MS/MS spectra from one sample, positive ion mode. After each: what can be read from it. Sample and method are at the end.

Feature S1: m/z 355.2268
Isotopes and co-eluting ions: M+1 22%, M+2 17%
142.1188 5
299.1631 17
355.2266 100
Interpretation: Ion formula probably C23H31O3+. A better scan would help confirm this. (p = 0.71). Elutes at 267 s. Energy setting: 30.
Peak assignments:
299.1631 C19H23O3+ loss of C4H8
355.2266 C23H31O3+ precursor

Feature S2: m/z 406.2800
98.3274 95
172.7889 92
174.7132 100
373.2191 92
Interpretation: Ion formula probably C20H40NO7+. A better scan would help confirm this. Some main peaks are unassigned, so the spectrum may be mixed. The spectrum may be mixed. Elutes at 267 s. Energy setting: 30.

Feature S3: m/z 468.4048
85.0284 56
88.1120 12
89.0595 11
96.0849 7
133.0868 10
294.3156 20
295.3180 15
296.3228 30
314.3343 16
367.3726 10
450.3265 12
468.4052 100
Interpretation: Fragments with one fitting formula: 89.0595 C4H9O2+, 88.1120 C5H14N+, 85.0284 C4H5O2+. Often a marker: 89.0595 (polyethylene glycol unit); isomers are possible. The spectrum may be mixed. Elutes at 267 s. Energy setting: 30.

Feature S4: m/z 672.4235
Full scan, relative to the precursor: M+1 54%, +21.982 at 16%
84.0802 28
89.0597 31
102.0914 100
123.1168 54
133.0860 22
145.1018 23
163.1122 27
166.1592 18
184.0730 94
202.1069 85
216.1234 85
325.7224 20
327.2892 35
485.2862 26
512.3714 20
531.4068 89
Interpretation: Fragments with one fitting formula: 133.0860 C6H13O3+, 123.1168 C9H15+, 102.0914 C5H12NO+, 89.0597 C4H9O2+, 84.0802 C5H10N+. Often a marker: 133.0860 (polyethylene glycol unit), 89.0597 (polyethylene glycol unit), 84.0802 (lysine or pipecolate immonium); isomers are possible. Elutes at 268 s. Energy setting: 30.

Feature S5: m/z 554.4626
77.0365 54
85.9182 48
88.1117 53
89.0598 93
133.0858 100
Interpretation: Ion formula probably C29H64NO8+. A better scan would help confirm this. (p = 0.75) The spectrum may be mixed. Elutes at 268 s. Energy setting: 30.

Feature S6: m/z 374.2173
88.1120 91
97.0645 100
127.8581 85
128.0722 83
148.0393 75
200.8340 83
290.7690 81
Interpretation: Ion formula probably C18H32NO7+. A better scan would help confirm this. Some main peaks are unassigned, so the spectrum may be mixed. The spectrum may be mixed. Elutes at 268 s. Energy setting: 30.

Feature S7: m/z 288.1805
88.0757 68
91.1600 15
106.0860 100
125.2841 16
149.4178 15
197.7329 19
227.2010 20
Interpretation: Ion formula probably C14H26NO5+. A better scan would help confirm this. (p = 0.90) The spectrum may be mixed. Elutes at 268 s. Energy setting: 30.
Peak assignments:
88.0757 C4H10NO+
106.0860 C4H12NO2+

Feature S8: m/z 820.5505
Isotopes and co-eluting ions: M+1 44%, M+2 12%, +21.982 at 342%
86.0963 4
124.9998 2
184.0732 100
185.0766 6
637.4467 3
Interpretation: Probably PC 38:7;O, C46H78NO9P, as [M+H]+. (p = 0.89). Elutes at 268 s. Energy setting: 30.
Peak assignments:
86.0963 C5H12N+
184.0732 C5H15NO4P+

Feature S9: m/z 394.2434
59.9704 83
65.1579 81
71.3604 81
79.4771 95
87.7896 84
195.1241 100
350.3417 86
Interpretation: Ion formula probably C18H36NO8+. A better scan would help confirm this. Some main peaks are unassigned, so the spectrum may be mixed. The spectrum may be mixed. Elutes at 268 s. Energy setting: 30.

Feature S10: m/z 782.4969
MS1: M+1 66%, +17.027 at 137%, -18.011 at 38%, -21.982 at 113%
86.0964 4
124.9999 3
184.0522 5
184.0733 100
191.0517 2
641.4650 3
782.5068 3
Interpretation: Ion formula probably C42H73NO10P+. (p = 0.79). Elutes at 268 s. Energy setting: 30.
Ranked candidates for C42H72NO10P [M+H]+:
CCCCC=CCCCCCCCC(=O)OCC(COP(=O)([O-])OCC[N+](C)(C)C)OC(=O)CCCC=CCC1C=CC(=O)C1C=CC(O)CCCCC: 0.17
CCCCC=CCCCCCCCC(=O)OC(COC(=O)CCCC=CCC1C=CC(=O)C1C=CC(O)CCCCC)COP(=O)([O-])OCC[N+](C)(C)C: 0.06
none of these: 0.77
Peak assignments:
86.0964 C5H12N+
184.0733 C5H15NO4P+

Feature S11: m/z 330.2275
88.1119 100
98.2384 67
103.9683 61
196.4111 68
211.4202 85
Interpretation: Ion formula probably C17H32NO5+. A better scan would help confirm this. Some main peaks are unassigned, so the spectrum may be mixed. The spectrum may be mixed. Elutes at 268 s. Energy setting: 30.

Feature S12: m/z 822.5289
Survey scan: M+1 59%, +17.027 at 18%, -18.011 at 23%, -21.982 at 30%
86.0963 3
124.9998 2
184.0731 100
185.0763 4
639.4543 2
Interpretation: Ion formula probably C45H77NO10P+. Elutes at 269 s. Energy setting: 30.
Peak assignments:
184.0731 C5H15NO4P+

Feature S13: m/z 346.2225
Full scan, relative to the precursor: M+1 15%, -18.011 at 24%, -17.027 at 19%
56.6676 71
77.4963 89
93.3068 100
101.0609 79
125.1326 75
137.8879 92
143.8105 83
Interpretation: Ion formula probably C17H32NO6+. A better scan would help confirm this. Some main peaks are unassigned, so the spectrum may be mixed. Elutes at 269 s. Energy setting: 30.

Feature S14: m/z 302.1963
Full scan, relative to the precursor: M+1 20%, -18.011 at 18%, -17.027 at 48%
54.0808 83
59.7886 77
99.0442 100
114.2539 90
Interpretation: Ion formula C15H28NO5+; adduct and structure open. A better scan would help confirm this. Some main peaks are unassigned, so the spectrum may be mixed. Elutes at 269 s. Energy setting: 30.

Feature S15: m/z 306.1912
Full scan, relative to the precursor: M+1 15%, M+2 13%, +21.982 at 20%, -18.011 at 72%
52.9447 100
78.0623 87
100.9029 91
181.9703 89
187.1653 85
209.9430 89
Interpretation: Ion formula C14H28NO6+; adduct and structure open. A better scan would help confirm this. Some main peaks are unassigned, so the spectrum may be mixed. Elutes at 269 s. Energy setting: 30.

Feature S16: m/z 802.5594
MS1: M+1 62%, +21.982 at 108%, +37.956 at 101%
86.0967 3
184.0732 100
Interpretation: Ion formula probably C43H81NO10P+. Elutes at 269 s. Energy setting: 30.
Peak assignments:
184.0732 C5H15NO4P+

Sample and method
Organism: Caenorhabditis elegans
Mass spectrometer: Thermo Orbitrap ID-X Tribrid
Study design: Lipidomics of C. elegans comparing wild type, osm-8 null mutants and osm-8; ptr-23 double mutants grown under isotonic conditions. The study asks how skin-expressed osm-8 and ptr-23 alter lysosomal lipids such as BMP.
Sample: method: positive mode lipidomics, C18; material: whole worms (day 1 adults); time: day 1 adult; genotype: wild type; medium: NGM plates with OP50, 51 mM NaCl
Project: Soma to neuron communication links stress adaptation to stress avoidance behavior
